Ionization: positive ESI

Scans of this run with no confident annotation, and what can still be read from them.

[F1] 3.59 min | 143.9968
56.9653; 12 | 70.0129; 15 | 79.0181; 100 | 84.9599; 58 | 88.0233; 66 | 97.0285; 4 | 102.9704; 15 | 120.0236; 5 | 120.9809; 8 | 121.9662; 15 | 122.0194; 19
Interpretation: Likely inorganic or metal-containing ion. A better scan would help confirm this.

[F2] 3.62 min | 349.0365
67.0547; 46 C5H7+ | 69.0702; 10 C5H9+ | 70.0655; 10 C4H8N+ | 71.0494; 11 C4H7O+ | 72.0812; 15 C4H10N+ | 79.0546; 30 C6H7+ | 81.0700; 59 C6H9+ | 85.0651; 14 C5H9O+ | 86.0965; 31 | 93.0699; 38 C7H9+ | 95.0854; 73 C7H11+ | 97.0648; 11 C6H9O+ | 97.1011; 12 | 105.0703; 11 C8H9+ | 107.0856; 32 C8H11+ | 109.1013; 33 C8H13+ | 119.0854; 9 C9H11+ | 120.0808; 12 C8H10N+ | 121.1012; 100 C9H13+ | 131.0854; 11 C10H11+ | 133.1008; 11 C10H13+ | 135.1171; 64 | 136.0622; 9 | 139.1123; 10 | 147.1174; 13 | 149.0959; 9 C10H13O+ | 149.1320; 12 | 159.1160; 9 | 163.1121; 14 | 185.1175; 17 | 203.1274; 9 | 209.1175; 9 | 259.2055; 16 | 277.2156; 92 | 295.2275; 31 | 303.1370; 13
Interpretation: Tentatively Sulfadimethoxine, COc1cc(NS(=O)(=O)c2ccc(N)cc2)nc(OC)n1 (C12H14N4O4S, [M+K]+). Another ion of the same compound would help confirm this.

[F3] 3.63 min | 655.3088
70.0655; 7 C4H8N+ | 86.0965; 63 C5H12N+ | 120.0808; 100 C8H10N+ | 121.0843; 4 | 143.1180; 17 C7H15N2O+ | 177.1024; 45 C10H13N2O+ | 205.0974; 43 C11H13N2O2+ | 233.1653; 5 C14H21N2O+ | 245.1647; 13 C15H21N2O+ | 262.1185; 62 C13H16N3O3+ | 273.1595; 10 C16H21N2O2+ | 281.1128; 18 C13H17N2O5+ | 330.1808; 6 C18H24N3O3+ | 347.2082; 25 | 375.2032; 11 | 494.2762; 6
Interpretation: Tentatively CC(C)CC(NC(=O)CNC(=O)C(Cc1ccccc1)NC(=O)CN)C(=O)NC(Cc1ccccc1)C(=O)NC(CC(=O)O)C(=O)O or a related isomer (C32H42N6O9, [M+H]+). Class: Polypeptides.
Chance of each structure for C32H42N6O9 [M+H]+: CC(C)CC(NC(=O)CNC(=O)C(Cc1ccccc1)NC(=O)CN)C(=O)NC(Cc1ccccc1)C(=O)NC(CC(=O)O)C(=O)O (0.35) | CCC(C)C(NC(=O)CNC(=O)C(Cc1ccccc1)NC(=O)CN)C(=O)NC(Cc1ccccc1)C(=O)NC(CC(=O)O)C(=O)O (in silico) (0.03) | none of these (0.62)

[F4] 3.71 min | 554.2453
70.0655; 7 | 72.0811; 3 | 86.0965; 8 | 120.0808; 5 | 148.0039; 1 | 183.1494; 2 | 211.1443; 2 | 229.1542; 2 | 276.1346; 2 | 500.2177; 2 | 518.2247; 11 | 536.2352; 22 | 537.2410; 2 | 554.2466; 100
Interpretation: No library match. No formula scored well. Losses from the precursor: H2O to 536.2352, 2 H2O to 518.2247. Low-mass fragments fit 120.0808 C8H10N+, 86.0965 C5H12N+, 72.0811 C4H10N+, 70.0655 C4H8N+.

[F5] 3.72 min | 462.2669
81.0701; 10 C6H9+ | 93.0700; 7 C7H9+ | 95.0856; 7 C7H11+ | 105.0699; 11 C8H9+ | 107.0856; 9 C8H11+ | 119.0857; 10 C9H11+ | 121.1012; 9 C9H13+ | 126.0221; 100 C2H8NO3S+ | 131.0857; 7 C10H11+ | 133.1013; 12 C10H13+ | 135.1169; 6 C10H15+ | 145.1013; 13 C11H13+ | 147.1170; 19 C11H15+ | 157.1014; 8 C12H13+ | 159.1170; 33 C12H15+ | 161.1327; 34 C12H17+ | 163.1119; 7 C11H15O+ | 171.1171; 8 C13H15+ | 173.1326; 14 C13H17+ | 175.1120; 8 C12H15O+ | 175.1482; 11 C13H19+ | 177.1275; 7 C12H17O+ | 185.1326; 16 C14H17+ | 189.1276; 7 C13H17O+ | 197.1326; 7 C15H17+ | 199.1483; 23 C15H19+ | 208.0641; 25 C7H14NO4S+ | 209.1327; 9 C16H17+ | 213.1641; 19 C16H21+ | 223.1485; 7 C17H19+ | 227.1440; 6 C16H19O+ | 227.1795; 8 C17H23+ | 241.1954; 6 C18H25+ | 319.2422; 27 C24H31+ | 337.2527; 42 C24H33O+ | 462.2677; 52 C26H40NO4S+ (precursor)
Interpretation: Ion formula probably C26H40NO4S+. Possibly formed in the source.

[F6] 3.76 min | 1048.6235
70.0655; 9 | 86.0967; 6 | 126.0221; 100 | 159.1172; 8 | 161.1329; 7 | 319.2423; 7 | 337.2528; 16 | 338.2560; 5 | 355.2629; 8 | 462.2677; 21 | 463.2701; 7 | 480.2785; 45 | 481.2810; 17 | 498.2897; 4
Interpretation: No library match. No formula scored well. Low-mass fragments fit 161.1329 C12H17+, 159.1172 C12H15+, 86.0967 C5H12N+, 70.0655 C4H8N+.

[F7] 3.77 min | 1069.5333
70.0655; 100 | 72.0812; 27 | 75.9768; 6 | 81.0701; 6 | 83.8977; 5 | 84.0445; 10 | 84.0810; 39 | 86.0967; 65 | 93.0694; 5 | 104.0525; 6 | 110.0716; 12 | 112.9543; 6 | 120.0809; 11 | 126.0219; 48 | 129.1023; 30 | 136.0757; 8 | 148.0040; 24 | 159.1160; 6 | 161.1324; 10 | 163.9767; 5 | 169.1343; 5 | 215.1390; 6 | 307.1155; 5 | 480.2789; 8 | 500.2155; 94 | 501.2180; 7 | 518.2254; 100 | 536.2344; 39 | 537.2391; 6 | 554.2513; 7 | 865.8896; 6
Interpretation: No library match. No formula scored well. Low-mass fragments fit 161.1324 C12H17+, 136.0757 C8H10NO+, 129.1023 C6H13N2O+, 120.0809 C8H10N+, 93.0694 C7H9+, 86.0967 C5H12N+, 84.0810 C5H10N+, 84.0445 C4H6NO+, 81.0701 C6H9+, 72.0812 C4H10N+, 70.0655 C4H8N+.

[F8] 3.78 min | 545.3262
70.0654; 10 C4H8N+ | 72.0811; 14 C4H10N+ | 74.0603; 8 C3H8NO+ | 86.0966; 33 C5H12N+ | 120.0811; 8 C8H10N+ | 126.0220; 100 C2H8NO3S+ | 147.1168; 5 C11H15+ | 159.1166; 7 C12H15+ | 161.1323; 7 C12H17+ | 185.1653; 6 C10H21N2O+ | 199.1482; 5 C15H19+ | 208.0641; 5 C7H14NO4S+ | 213.1620; 6 | 219.1340; 6 C9H19N2O4+ | 319.2422; 8 | 337.2529; 21 | 355.2643; 11 C24H35O2+ | 462.2673; 32 C26H40NO4S+ | 463.2716; 4 | 480.2780; 44 C26H42NO5S+ | 481.2808; 6
Interpretation: C27H49N2O7S+; most likely C27H48N2O7S as [M+H]+. No structure assigned. A better scan would help confirm this.
Chance of each structure for C27H48N2O7S [M+H]+: CC(CCC(=O)NCCCN)C1CCC2C3C(O)CC4CC(OS(=O)(=O)O)CCC4(C)C3CC(O)C12C (in silico) (0.12) | CC(CCC(=O)NCCCN)C1CCC2C3C(OS(=O)(=O)O)CC4CC(O)CCC4(C)C3CC(O)C12C (in silico) (0.03) | none of these (0.85)

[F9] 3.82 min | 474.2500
69.0703; 7 C5H9+ | 70.0655; 23 C4H8N+ | 71.0859; 16 C5H11+ | 72.0811; 9 C4H10N+ | 79.0543; 6 C6H7+ | 81.0700; 9 C6H9+ | 84.0810; 9 C5H10N+ | 86.0061; 10 C3H4NS+ | 86.0966; 29 C5H12N+ | 88.0219; 4 C3H6NS+ | 99.0806; 19 C6H11O+ | 102.0373; 20 C4H8NS+ | 110.0715; 5 | 120.0808; 7 C8H10N+ | 129.1019; 7 | 131.0161; 20 C5H7O2S+ | 131.0856; 4 C10H11+ | 132.0114; 100 C4H6NO2S+ | 134.0269; 7 C4H8NO2S+ | 148.0428; 91 C5H10NO2S+ | 157.1011; 13 C12H13+ | 159.0921; 8 | 175.1120; 11 C12H15O+ | 176.0376; 12 C6H10NO3S+ | 189.1277; 5 C13H17O+ | 245.1894; 4 C17H25O+ | 273.1841; 8 C18H25O2+ | 289.2145; 7 | 291.1953; 10 C18H27O3+ | 420.2198; 8 C23H34NO4S+ | 438.2305; 19 C23H36NO5S+ | 456.2443; 10
Interpretation: C23H40NO7S+; most likely C23H39NO7S as [M+H]+. No structure assigned.

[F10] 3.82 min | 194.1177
58.0656; 17 C3H8N+ | 89.0598; 4 | 107.0493; 3 C7H7O+ | 135.0442; 54 C8H7O2+ | 164.0306; 4 | 194.1178; 100 C11H16NO2+ (precursor)
Interpretation: Tentatively (4-carboxyphenyl)methyl-trimethylazanium, C[N+](C)(C)Cc1ccc(C(=O)O)cc1 (C11H16NO2, [M]+).
Chance of each structure for C11H16NO2 [M]+: (4-carboxyphenyl)methyl-trimethylazanium, C[N+](C)(C)Cc1ccc(C(=O)O)cc1 (0.57) | (3-carboxyphenyl)methyl-trimethylazanium, C[N+](C)(C)Cc1cccc(C(=O)O)c1 (0.06) | none of these (0.37)

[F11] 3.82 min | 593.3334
86.0966; 8 C5H12N+ | 285.1594; 7 C17H21N2O2+ | 343.1656; 43 C19H23N2O4+ | 344.1732; 100 C19H24N2O4+• | 345.1767; 9 | 468.2502; 12 C26H34N3O5+ | 469.2580; 6 C28H37O6+ | 552.2313; 8 | 593.3344; 24 C33H45N4O6+ (precursor)
Interpretation: C33H45N4O6+; most likely C33H44N4O6 as [M+H]+. No structure assigned. Class: Tetrapyrroles and derivatives.
Chance of each structure for C33H44N4O6 [M+H]+: CCC1=C(C)C(Cc2[nH]c(C=C3N=C(CC4NC(=O)C(C)C4CC)C(C)=C3CCC(=O)O)c(CCC(=O)O)c2C)NC1=O (in silico) (0.16) | none of these (0.84)

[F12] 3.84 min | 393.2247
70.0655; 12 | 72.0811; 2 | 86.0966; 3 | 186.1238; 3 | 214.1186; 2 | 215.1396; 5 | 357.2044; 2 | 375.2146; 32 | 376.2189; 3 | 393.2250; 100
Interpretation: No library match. No formula scored well. Losses from the precursor: H2O to 375.2146. Low-mass fragments fit 86.0966 C5H12N+, 72.0811 C4H10N+, 70.0655 C4H8N+.

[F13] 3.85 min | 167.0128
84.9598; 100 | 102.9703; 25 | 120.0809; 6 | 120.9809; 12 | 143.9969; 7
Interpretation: Likely inorganic or metal-containing ion.

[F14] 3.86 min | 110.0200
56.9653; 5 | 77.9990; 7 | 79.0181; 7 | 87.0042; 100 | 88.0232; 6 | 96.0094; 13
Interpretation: Probably not a sample metabolite as such: magnesium adduct ion, MgC2H4N3O+. A better scan would help confirm this.

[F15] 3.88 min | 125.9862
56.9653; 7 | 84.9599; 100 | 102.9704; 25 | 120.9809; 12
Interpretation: Probably not a sample metabolite as such: calcium adduct ion, CaC3H4NO2+.

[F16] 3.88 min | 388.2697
55.0548; 24 C4H7+ | 67.0547; 10 C5H7+ | 69.0703; 10 C5H9+ | 71.0859; 16 C5H11+ | 79.0543; 11 C6H7+ | 81.0701; 10 C6H9+ | 83.0494; 23 C5H7O+ | 91.0544; 15 C7H7+ | 93.0700; 21 C7H9+ | 99.0805; 15 C6H11O+ | 101.0598; 94 C5H9O2+ | 105.0700; 12 C8H9+ | 111.0441; 100 C6H7O2+ | 117.0701; 10 C9H9+ | 119.0856; 19 C9H11+ | 121.0649; 18 C8H9O+ | 129.0547; 68 C6H9O3+ | 133.1012; 11 C10H13+ | 147.0654; 29 C6H11O4+ | 147.0802; 14 C10H11O+ | 157.1016; 16 C12H13+ | 163.1487; 8 C12H19+ | 173.1329; 29 C13H17+ | 181.0861; 57 C10H13O3+ | 185.0967; 13 C13H13O+ | 189.1641; 46 C14H21+ | 191.1432; 17 C13H19O+ | 211.0965; 14 C11H15O4+ | 215.1436; 12 | 253.1963; 11 C19H25+ | 299.2002; 25 C20H27O2+ | 317.2111; 100 C20H29O3+ | 318.2152; 10 | 335.2212; 49 C20H31O4+ | 347.2238; 9 | 353.2327; 57 C20H33O5+
Interpretation: Tentatively 6-keto-PGF1a, CCCCCC(O)C=CC1C(O)CC(O)C1CC(=O)CCCCC(=O)O (C20H34O6, [M+NH4]+). Class: Fatty Acyls.
Chance of each structure for C20H34O6 [M+NH4]+: 6-keto-PGF1a, CCCCCC(O)C=CC1C(O)CC(O)C1CC(=O)CCCCC(=O)O (0.60) | CCCCCC(O)C=CC1C(O)CC2OC(C(O)CCCC(=O)O)CC21 (0.05) | CCCCCC=CCC(O)C=CC(O)C1CC(O)C(CCCC(=O)O)O1 (0.04) | none of these (0.31)
